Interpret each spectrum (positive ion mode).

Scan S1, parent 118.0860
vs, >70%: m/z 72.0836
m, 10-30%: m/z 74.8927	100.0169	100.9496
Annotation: Best ion formula, uncertain: C5H12NO2+. tR 6.7 min.

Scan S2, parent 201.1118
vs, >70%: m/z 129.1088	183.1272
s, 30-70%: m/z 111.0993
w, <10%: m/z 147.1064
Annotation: Best ion formula, uncertain: C10H17O4+. A better scan would help confirm this. Some main peaks are unassigned, so the spectrum may be mixed. tR 6.7 min.

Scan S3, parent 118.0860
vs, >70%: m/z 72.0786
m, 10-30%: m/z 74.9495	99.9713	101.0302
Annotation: Best ion formula, uncertain: C5H12NO2+. tR 6.7 min.

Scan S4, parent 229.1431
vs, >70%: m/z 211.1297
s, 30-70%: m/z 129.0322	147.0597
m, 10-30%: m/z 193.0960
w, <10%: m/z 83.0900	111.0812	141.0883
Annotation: Composition C12H21O4+; not identified further. A better scan would help confirm this. tR 6.7 min.

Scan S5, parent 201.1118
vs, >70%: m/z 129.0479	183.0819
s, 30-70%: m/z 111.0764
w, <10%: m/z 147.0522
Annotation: Best ion formula, uncertain: C10H17O4+. A better scan would help confirm this. Some main peaks are unassigned, so the spectrum may be mixed. tR 6.7 min.

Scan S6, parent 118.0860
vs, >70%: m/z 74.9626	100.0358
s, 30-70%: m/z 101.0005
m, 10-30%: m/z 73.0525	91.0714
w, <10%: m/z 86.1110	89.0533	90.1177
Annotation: Best ion formula, uncertain: C5H12NO2+. A better scan would help confirm this. Some main peaks are unassigned, so the spectrum may be mixed. tR 6.8 min.

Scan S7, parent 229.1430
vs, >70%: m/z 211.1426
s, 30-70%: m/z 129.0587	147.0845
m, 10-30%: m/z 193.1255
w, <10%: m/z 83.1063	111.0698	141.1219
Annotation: Best ion formula, uncertain: C12H21O4+. A better scan would help confirm this. Some main peaks are unassigned, so the spectrum may be mixed. tR 6.8 min.

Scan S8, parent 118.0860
vs, >70%: m/z 72.0792 [C4H10N+ (CH2O2 lost)]
m, 10-30%: m/z 74.9594	100.0355
w, <10%: m/z 58.0762	100.9675
Annotation: Best ion formula, uncertain: C5H12NO2+. (p = 0.82). tR 6.8 min.

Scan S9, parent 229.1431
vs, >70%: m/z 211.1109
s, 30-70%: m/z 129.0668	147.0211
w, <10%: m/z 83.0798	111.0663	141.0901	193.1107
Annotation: Best ion formula, uncertain: C12H21O4+. A better scan would help confirm this. Some main peaks are unassigned, so the spectrum may be mixed. tR 6.8 min.

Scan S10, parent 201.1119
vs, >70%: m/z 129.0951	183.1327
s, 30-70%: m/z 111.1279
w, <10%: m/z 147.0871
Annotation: Best ion formula, uncertain: C10H17O4+. A better scan would help confirm this. Some main peaks are unassigned, so the spectrum may be mixed. tR 6.8 min.

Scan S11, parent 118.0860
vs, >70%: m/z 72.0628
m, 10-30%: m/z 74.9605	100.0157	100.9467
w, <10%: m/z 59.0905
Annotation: Best ion formula, uncertain: C5H12NO2+. Some main peaks are unassigned, so the spectrum may be mixed. tR 6.8 min.

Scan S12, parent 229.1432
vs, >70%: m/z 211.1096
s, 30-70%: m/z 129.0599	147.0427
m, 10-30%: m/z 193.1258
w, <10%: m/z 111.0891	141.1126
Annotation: Best ion formula, uncertain: C12H21O4+. A better scan would help confirm this. Some main peaks are unassigned, so the spectrum may be mixed. tR 6.8 min.

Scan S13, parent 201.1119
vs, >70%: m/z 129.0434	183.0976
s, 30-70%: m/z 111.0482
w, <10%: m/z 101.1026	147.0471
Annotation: Best ion formula, uncertain: C10H17O4+. A better scan would help confirm this. Some main peaks are unassigned, so the spectrum may be mixed. tR 6.8 min.

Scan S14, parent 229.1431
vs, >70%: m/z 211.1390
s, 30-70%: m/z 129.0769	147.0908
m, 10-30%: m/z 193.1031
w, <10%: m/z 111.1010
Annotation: Composition C12H21O4+; not identified further. A better scan would help confirm this. Some main peaks are unassigned, so the spectrum may be mixed. tR 6.8 min.

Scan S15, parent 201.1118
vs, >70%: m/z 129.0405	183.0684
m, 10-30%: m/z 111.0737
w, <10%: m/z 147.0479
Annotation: Best ion formula, uncertain: C10H17O4+. A better scan would help confirm this. Some main peaks are unassigned, so the spectrum may be mixed. tR 6.8 min.

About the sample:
Species: Homo sapiens
Mass spectrometer: LTQ Orbitrap Velos (Thermo Scientific)
Study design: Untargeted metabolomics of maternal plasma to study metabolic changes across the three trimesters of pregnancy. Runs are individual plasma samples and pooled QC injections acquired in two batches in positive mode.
Run details: material: maternal plasma
Dataset: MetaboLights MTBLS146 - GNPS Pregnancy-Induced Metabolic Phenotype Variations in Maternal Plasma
